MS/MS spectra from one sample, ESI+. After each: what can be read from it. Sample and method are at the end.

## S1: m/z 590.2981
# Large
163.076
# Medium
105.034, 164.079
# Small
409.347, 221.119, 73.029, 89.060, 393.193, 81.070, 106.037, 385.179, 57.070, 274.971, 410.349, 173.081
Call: Likely formula C31H40O10 ([M+NH4]+, ion C31H44NO10+). Elutes at 286 s.
Peak formulas, by exact mass: 105.034 = C7H5O+; 163.076 = C10H11O2+

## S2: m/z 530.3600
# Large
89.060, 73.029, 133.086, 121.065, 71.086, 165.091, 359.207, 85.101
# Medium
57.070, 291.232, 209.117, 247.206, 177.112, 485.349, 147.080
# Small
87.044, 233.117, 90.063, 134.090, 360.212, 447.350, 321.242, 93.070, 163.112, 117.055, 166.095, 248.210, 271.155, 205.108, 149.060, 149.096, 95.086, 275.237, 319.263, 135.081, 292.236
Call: Small ions: 89.060 C4H9O2+, 87.044 C4H7O2+, 85.101 C6H13+, 73.029 C3H5O2+, 71.086 C5H11+, 57.070 C4H9+. Formula: undetermined. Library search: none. Elutes at 291 s.

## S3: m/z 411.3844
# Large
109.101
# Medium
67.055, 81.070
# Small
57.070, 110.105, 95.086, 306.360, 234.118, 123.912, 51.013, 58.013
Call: Composition C26H51O3+; not identified further. A better scan would help confirm this. Elutes at 345 s.
Peak formulas, by exact mass: 57.070 = C4H9+; 67.055 = C5H7+; 81.070 = C6H9+; 95.086 = C7H11+; 109.101 = C8H13+

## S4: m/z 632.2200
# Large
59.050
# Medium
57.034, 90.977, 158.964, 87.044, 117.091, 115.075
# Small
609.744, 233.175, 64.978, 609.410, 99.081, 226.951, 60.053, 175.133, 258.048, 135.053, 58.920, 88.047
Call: Small ions: 87.044 C4H7O2+, 59.050 C3H7O+, 57.034 C3H5O+. Formula: undetermined. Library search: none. Elutes at 407 s.

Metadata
Source: Homo sapiens
Mass spectrometer: Q Exactive
Extract: ethanol-water (9:1)
Time: day 6
Material: oral cavity swab
Method: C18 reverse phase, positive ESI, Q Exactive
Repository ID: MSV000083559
